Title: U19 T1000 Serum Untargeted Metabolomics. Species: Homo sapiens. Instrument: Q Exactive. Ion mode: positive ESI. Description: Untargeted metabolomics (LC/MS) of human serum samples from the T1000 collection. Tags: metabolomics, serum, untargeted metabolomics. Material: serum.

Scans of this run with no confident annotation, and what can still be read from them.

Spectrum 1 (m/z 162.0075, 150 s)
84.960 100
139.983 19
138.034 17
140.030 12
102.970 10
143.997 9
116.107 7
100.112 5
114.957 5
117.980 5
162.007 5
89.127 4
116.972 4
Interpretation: Reads as inorganic or metal-containing ion. Confidence 0.80.

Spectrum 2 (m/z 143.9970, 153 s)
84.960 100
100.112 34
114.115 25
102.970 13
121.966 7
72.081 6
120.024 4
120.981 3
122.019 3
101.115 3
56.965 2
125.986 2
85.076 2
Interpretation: Formula: undetermined. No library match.

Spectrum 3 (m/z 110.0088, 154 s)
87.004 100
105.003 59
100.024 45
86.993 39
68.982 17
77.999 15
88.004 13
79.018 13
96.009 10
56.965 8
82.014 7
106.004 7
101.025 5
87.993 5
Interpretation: Likely magnesium adduct ion: MgC3H4NO2+. Confidence 0.94.

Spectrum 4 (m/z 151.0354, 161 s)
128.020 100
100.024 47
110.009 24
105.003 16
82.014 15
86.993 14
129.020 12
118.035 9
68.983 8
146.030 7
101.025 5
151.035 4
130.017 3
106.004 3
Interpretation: Likely magnesium adduct ion: MgC5H7N2O2+. Confidence 0.79.

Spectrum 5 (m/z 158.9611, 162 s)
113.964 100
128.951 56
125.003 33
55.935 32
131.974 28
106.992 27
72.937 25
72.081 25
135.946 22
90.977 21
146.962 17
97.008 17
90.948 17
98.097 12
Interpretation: Reads as inorganic or metal-containing ion. Confidence 0.80.

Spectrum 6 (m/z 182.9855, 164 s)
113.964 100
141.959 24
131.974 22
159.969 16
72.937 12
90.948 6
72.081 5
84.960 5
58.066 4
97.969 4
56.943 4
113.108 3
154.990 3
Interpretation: Reads as inorganic or metal-containing ion. Confidence 0.80.

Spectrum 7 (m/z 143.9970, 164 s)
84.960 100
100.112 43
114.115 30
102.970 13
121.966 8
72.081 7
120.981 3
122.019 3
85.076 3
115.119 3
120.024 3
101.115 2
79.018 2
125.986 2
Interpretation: Formula: undetermined. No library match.

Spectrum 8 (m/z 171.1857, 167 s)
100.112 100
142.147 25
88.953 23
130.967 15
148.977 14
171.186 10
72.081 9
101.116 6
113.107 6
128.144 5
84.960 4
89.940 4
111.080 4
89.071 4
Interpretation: Ion C10H23N2+, likely [M+H]+ of C10H22N2; structure open. Confidence 0.86.
Peaks:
  72.081 = C4H10N+
  100.112 = C6H14N+
  113.107 = C6H13N2+
  128.144 = C8H18N+
  171.186 = C10H23N2+ precursor

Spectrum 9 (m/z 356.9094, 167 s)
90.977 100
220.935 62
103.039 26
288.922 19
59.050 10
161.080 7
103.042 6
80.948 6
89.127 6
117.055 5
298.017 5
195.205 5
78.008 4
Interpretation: Low-mass fragments fit 117.055 C5H9O3+, 103.039 C4H7O3+, 59.050 C3H7O+. Formula: undetermined. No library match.

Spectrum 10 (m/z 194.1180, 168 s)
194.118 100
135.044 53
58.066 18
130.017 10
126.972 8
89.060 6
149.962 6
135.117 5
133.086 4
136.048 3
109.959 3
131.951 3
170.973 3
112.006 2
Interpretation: Ion formula probably C11H16NO2+. Confidence 0.62.
Peaks:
  58.066 = C3H8N+
  135.044 = C8H7O2+
  135.117 = C10H15+
  194.118 = C11H16NO2+ precursor
Chance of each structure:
  (3-carboxyphenyl)methyl-trimethylazanium, C[N+](C)(C)Cc1cccc(C(=O)O)c1 as [M]+: 0.34
  (4-carboxyphenyl)methyl-trimethylazanium, C[N+](C)(C)Cc1ccc(C(=O)O)cc1 as [M]+: 0.12
  1,3-Benzodioxolylbutanamine, CCC(N)Cc1ccc2c(c1)OCO2 as [M+H]+: 0.05
  none of these: 0.49

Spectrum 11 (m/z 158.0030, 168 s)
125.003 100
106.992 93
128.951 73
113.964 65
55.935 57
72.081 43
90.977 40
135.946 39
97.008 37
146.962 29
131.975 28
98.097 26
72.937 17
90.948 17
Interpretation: Reads as inorganic or metal-containing ion. A better scan would help confirm this. Confidence 0.78.

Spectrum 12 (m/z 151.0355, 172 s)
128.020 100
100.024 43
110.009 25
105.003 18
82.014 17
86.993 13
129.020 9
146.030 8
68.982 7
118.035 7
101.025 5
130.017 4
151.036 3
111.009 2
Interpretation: Likely magnesium adduct ion: MgC5H7N2O2+. Confidence 0.79.

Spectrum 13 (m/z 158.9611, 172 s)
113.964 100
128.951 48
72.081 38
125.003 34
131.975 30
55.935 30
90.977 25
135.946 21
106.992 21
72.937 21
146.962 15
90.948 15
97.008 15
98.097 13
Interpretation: Reads as inorganic or metal-containing ion. Confidence 0.80.

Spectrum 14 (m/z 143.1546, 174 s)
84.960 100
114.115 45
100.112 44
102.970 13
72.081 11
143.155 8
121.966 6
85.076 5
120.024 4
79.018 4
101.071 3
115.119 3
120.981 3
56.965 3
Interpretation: Ion C8H19N2+, likely [M+H]+ of C8H18N2; structure open. Some main peaks are unassigned, so the spectrum may be mixed.

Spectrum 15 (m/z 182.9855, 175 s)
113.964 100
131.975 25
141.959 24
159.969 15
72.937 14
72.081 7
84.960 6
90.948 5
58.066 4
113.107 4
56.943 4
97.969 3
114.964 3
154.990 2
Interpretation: Reads as inorganic or metal-containing ion. Confidence 0.80.

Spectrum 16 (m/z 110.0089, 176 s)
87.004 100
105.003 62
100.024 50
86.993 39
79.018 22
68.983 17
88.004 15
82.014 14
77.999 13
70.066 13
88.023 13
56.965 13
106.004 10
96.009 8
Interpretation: Likely magnesium adduct ion: MgC3H4NO2+. Confidence 0.94.

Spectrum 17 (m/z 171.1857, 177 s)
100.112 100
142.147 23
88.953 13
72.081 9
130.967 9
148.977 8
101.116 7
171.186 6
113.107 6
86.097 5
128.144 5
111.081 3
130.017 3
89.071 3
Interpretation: Ion C10H23N2+, likely [M+H]+ of C10H22N2; structure open. Confidence 0.88.
Peaks:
  72.081 = C4H10N+
  86.097 = C5H12N+
  100.112 = C6H14N+
  113.107 = C6H13N2+
  128.144 = C8H18N+
  171.186 = C10H23N2+ precursor
Chance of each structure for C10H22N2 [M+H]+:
  N,N,N',N'-tetraethylethene-1,2-diamine, CCN(C=CN(CC)CC)CC: 0.17
  none of these: 0.83

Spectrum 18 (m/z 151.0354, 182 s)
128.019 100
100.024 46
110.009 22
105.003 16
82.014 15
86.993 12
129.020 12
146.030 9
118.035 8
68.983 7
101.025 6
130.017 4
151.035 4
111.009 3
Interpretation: Likely magnesium adduct ion: MgC5H7N2O2+. Confidence 0.79.

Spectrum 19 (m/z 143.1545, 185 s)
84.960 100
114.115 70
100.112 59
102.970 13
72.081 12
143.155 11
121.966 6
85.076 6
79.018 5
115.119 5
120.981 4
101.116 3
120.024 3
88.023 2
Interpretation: Ion C8H19N2+, likely [M+H]+ of C8H18N2; structure open. Confidence 0.75.
Peaks:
  72.081 = C4H10N+
  85.076 = C4H9N2+
  100.112 = C6H14N+
  143.155 = C8H19N2+ precursor

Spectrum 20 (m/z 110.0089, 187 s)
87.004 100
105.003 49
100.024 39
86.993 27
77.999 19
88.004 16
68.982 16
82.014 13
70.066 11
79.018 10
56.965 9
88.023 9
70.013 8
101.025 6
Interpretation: Likely magnesium adduct ion: MgC3H4NO2+. Confidence 0.94.

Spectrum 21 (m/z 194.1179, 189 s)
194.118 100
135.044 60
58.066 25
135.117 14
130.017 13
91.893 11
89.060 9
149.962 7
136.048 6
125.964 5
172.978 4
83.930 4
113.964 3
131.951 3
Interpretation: Ion formula probably C11H16NO2+. Confidence 0.62.
Peaks:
  58.066 = C3H8N+
  135.044 = C8H7O2+
  135.117 = C10H15+
  194.118 = C11H16NO2+ precursor
Chance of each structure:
  (3-carboxyphenyl)methyl-trimethylazanium, C[N+](C)(C)Cc1cccc(C(=O)O)c1 as [M]+: 0.34
  (4-carboxyphenyl)methyl-trimethylazanium, C[N+](C)(C)Cc1ccc(C(=O)O)cc1 as [M]+: 0.12
  1,3-Benzodioxolylbutanamine, CCC(N)Cc1ccc2c(c1)OCO2 as [M+H]+: 0.05
  none of these: 0.49

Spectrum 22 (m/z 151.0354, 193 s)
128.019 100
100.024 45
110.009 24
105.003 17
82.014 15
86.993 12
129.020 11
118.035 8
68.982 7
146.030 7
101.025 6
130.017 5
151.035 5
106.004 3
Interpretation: Likely magnesium adduct ion: MgC5H7N2O2+. Confidence 0.79.

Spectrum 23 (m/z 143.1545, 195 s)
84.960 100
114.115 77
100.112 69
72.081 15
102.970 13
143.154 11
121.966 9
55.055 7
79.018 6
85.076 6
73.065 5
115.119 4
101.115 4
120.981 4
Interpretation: Ion C8H19N2+, likely [M+H]+ of C8H18N2; structure open. Confidence 0.75.
Peaks:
  55.055 = C4H7+
  72.081 = C4H10N+
  85.076 = C4H9N2+
  100.112 = C6H14N+
  143.154 = C8H19N2+ precursor

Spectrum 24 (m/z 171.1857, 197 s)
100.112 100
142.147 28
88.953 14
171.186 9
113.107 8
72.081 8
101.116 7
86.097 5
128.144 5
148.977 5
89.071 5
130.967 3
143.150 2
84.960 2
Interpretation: Ion C10H23N2+, likely [M+H]+ of C10H22N2; structure open. Confidence 0.89.
Peaks:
  72.081 = C4H10N+
  86.097 = C5H12N+
  100.112 = C6H14N+
  113.107 = C6H13N2+
  128.144 = C8H18N+
  171.186 = C10H23N2+ precursor
Chance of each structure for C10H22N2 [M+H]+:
  N,N,N',N'-tetraethylethene-1,2-diamine, CCN(C=CN(CC)CC)CC: 0.17
  none of these: 0.83

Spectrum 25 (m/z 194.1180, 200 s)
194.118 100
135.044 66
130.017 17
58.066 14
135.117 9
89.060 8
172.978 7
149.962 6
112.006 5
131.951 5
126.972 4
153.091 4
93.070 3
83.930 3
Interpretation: Ion formula probably C11H16NO2+. Confidence 0.62.
Peaks:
  58.066 = C3H8N+
  93.070 = C7H9+
  135.044 = C8H7O2+
  135.117 = C10H15+
  153.091 = C9H13O2+
  194.118 = C11H16NO2+ precursor
Chance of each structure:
  (3-carboxyphenyl)methyl-trimethylazanium, C[N+](C)(C)Cc1cccc(C(=O)O)c1 as [M]+: 0.34
  (4-carboxyphenyl)methyl-trimethylazanium, C[N+](C)(C)Cc1ccc(C(=O)O)cc1 as [M]+: 0.12
  1,3-Benzodioxolylbutanamine, CCC(N)Cc1ccc2c(c1)OCO2 as [M+H]+: 0.05
  none of these: 0.49

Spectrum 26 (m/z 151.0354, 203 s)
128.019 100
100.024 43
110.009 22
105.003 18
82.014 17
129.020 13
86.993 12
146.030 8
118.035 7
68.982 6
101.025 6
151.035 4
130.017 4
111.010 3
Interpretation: Likely magnesium adduct ion: MgC5H7N2O2+. Confidence 0.79.

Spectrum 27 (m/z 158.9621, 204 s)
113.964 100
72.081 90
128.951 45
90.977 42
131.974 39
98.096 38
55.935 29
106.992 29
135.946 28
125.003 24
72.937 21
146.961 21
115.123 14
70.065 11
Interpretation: Reads as inorganic or metal-containing ion. Confidence 0.80.

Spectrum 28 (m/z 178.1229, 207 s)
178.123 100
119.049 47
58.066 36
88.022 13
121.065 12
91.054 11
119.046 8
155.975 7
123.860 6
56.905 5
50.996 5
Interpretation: Ion C11H16NO+, likely [M+H]+ of C11H15NO; structure open. Confidence 0.85.
Peaks:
  58.066 = C3H8N+
  91.054 = C7H7+
  119.049 = C8H7O+
  121.065 = C8H9O+
  178.123 = C11H16NO+ precursor
Chance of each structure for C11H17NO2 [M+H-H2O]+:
  p-hydroxymexiletine, Cc1cc(O)cc(C)c1OCC(C)N: 0.12
  [2-(2-Aminopropoxy)-3-methylphenyl]methanol, Cc1cccc(CO)c1OCC(C)N: 0.05
  none of these: 0.83

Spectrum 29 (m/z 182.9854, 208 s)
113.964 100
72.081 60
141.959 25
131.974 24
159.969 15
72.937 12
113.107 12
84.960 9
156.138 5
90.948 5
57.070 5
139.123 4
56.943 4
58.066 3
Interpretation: Likely iron adduct ion: FeC5H7N2O2+. Confidence 0.82.
